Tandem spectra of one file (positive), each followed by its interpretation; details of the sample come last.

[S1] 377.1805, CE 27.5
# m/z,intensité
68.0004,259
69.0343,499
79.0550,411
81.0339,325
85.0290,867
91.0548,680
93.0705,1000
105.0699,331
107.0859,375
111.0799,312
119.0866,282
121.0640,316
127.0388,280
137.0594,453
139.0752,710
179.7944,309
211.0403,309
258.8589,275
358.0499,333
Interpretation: Ion C17H29O9+, likely [M+H]+ of C17H28O9; structure open. Estimated probability 0.89.
Annotated peaks: 139.0752 C8H11O2+; 137.0594 C8H9O2+; 127.0388 C6H7O3+; 121.0640 C8H9O+; 119.0866 C9H11+; 111.0799 C7H11O+; 107.0859 C8H11+; 105.0699 C8H9+; 93.0705 C7H9+; 91.0548 C7H7+; 85.0290 C4H5O2+; 81.0339 C5H5O+; 79.0550 C6H7+; 69.0343 C4H5O+

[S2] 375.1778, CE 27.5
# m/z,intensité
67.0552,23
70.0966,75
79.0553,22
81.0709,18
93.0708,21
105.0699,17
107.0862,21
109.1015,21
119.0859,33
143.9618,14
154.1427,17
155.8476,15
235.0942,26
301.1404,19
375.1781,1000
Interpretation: Ion formula probably C19H28NaO6+. Estimated probability 0.80.
Annotated peaks: 375.1781 C19H28NaO6+ (precursor); 301.1404 C16H22NaO4+ (loss of C3H6O2); 235.0942 C11H16NaO4+; 119.0859 C9H11+; 109.1015 C8H13+; 107.0862 C8H11+; 105.0699 C8H9+; 93.0708 C7H9+; 81.0709 C6H9+; 79.0553 C6H7+; 67.0552 C5H7+

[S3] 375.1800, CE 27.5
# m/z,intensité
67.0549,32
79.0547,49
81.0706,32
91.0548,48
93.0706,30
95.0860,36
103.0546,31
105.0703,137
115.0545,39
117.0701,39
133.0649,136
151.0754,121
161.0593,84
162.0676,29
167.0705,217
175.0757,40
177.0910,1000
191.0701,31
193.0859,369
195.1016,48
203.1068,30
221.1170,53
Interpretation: Ion C21H27O6+, likely [M+H]+ of C21H26O6; structure open. Estimated probability 0.77.
Structure candidates for C21H26O6 [M+H]+, most likely first: Hexahydrocurcumin, COc1cc(CCC(=O)CC(O)CCc2ccc(O)c(OC)c2)ccc1O 5%; CC=Cc1cc(OC)c(O)c(C(CO)Cc2cc(OC)c(O)c(OC)c2)c1 4%; COc1cc(C2Oc3c(OC)cc(CCCO)cc3C2C)cc(OC)c1O (in silico) 4%; other 87%
Annotated peaks: 221.1170 C13H17O3+; 195.1016 C11H15O3+; 193.0859 C11H13O3+; 177.0910 C11H13O2+; 175.0757 C11H11O2+; 167.0705 C9H11O3+; 161.0593 C10H9O2+; 151.0754 C9H11O2+; 133.0649 C9H9O+; 105.0703 C8H9+; 91.0548 C7H7+; 79.0547 C6H7+

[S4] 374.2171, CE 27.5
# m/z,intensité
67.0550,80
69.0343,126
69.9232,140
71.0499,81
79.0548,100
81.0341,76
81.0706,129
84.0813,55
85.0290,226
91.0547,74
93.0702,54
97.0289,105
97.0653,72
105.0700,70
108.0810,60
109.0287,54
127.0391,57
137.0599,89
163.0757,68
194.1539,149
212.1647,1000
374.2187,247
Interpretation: Ion formula probably C18H32NO7+. Estimated probability 0.76.
Annotated peaks: 374.2187 C18H32NO7+ (precursor); 212.1647 C12H22NO2+; 194.1539 C12H20NO+; 163.0757 C10H11O2+; 137.0599 C8H9O2+; 127.0391 C6H7O3+; 109.0287 C6H5O2+; 108.0810 C7H10N+; 105.0700 C8H9+; 97.0653 C6H9O+; 97.0289 C5H5O2+; 93.0702 C7H9+; 91.0547 C7H7+; 85.0290 C4H5O2+; 84.0813 C5H10N+; 81.0706 C6H9+; 81.0341 C5H5O+; 79.0548 C6H7+; 71.0499 C4H7O+; 69.0343 C4H5O+; 67.0550 C5H7+

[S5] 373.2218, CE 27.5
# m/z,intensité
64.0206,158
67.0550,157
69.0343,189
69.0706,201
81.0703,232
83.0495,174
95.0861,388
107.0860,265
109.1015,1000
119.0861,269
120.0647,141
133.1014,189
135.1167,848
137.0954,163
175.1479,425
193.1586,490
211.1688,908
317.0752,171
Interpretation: Ion C19H33O7+, likely [M+H]+ of C19H32O7; structure open. Likely class: Fatty Acyls. Estimated probability 0.94.
Structure candidates for C19H32O7 [M+H]+, most likely first: CC1=CC(=O)CC(C)(C)C1CCC(C)OC1OC(CO)C(O)C(O)C1O 12%; other 88%
Annotated peaks: 211.1688 C13H23O2+; 193.1586 C13H21O+; 175.1479 C13H19+; 137.0954 C9H13O+; 135.1167 C10H15+; 133.1014 C10H13+; 119.0861 C9H11+; 109.1015 C8H13+; 107.0860 C8H11+; 95.0861 C7H11+; 83.0495 C5H7O+; 81.0703 C6H9+; 69.0706 C5H9+; 69.0343 C4H5O+; 67.0550 C5H7+

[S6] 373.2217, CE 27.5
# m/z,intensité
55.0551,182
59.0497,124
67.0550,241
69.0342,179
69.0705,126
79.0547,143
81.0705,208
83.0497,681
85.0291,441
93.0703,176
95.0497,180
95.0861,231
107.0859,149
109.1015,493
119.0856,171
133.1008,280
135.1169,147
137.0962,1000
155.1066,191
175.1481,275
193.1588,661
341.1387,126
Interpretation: Ion C19H33O7+, likely [M+H]+ of C19H32O7; structure open. Likely class: Fatty Acyls. Estimated probability 0.82.
Annotated peaks: 193.1588 C13H21O+; 175.1481 C13H19+; 155.1066 C9H15O2+; 137.0962 C9H13O+; 135.1169 C10H15+; 133.1008 C10H13+; 119.0856 C9H11+; 109.1015 C8H13+; 107.0859 C8H11+; 95.0861 C7H11+; 95.0497 C6H7O+; 93.0703 C7H9+; 85.0291 C4H5O2+; 83.0497 C5H7O+; 81.0705 C6H9+; 79.0547 C6H7+; 69.0705 C5H9+; 69.0342 C4H5O+; 67.0550 C5H7+; 59.0497 C3H7O+; 55.0551 C4H7+

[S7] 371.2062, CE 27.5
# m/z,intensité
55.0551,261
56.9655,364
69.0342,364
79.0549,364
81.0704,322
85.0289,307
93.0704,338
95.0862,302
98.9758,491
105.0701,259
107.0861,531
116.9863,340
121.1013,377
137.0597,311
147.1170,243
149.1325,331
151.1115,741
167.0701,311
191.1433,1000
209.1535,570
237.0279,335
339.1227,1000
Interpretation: Ion formula probably C19H31O7+. Estimated probability 0.83.
Annotated peaks: 209.1535 C13H21O2+; 191.1433 C13H19O+; 167.0701 C9H11O3+; 151.1115 C10H15O+; 149.1325 C11H17+; 147.1170 C11H15+; 137.0597 C8H9O2+; 121.1013 C9H13+; 107.0861 C8H11+; 105.0701 C8H9+; 95.0862 C7H11+; 93.0704 C7H9+; 85.0289 C4H5O2+; 81.0704 C6H9+; 79.0549 C6H7+; 69.0342 C4H5O+; 55.0551 C4H7+

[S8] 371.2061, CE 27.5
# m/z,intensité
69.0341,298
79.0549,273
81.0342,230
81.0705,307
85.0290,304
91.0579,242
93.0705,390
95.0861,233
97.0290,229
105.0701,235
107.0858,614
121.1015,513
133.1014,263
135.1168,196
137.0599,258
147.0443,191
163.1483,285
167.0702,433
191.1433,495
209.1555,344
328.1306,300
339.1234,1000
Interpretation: Ion formula probably C19H31O7+. Estimated probability 0.59.
Annotated peaks: 191.1433 C13H19O+; 167.0702 C9H11O3+; 163.1483 C12H19+; 147.0443 C9H7O2+; 137.0599 C8H9O2+; 135.1168 C10H15+; 133.1014 C10H13+; 121.1015 C9H13+; 107.0858 C8H11+; 105.0701 C8H9+; 97.0290 C5H5O2+; 95.0861 C7H11+; 93.0705 C7H9+; 85.0290 C4H5O2+; 81.0705 C6H9+; 81.0342 C5H5O+; 79.0549 C6H7+; 69.0341 C4H5O+

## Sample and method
Source given for the study: Triadica sebifera
Acquired on: Q Exactive
Study: Reference metabolome of Triadica sebifera, several tissues, redundant spectra removed
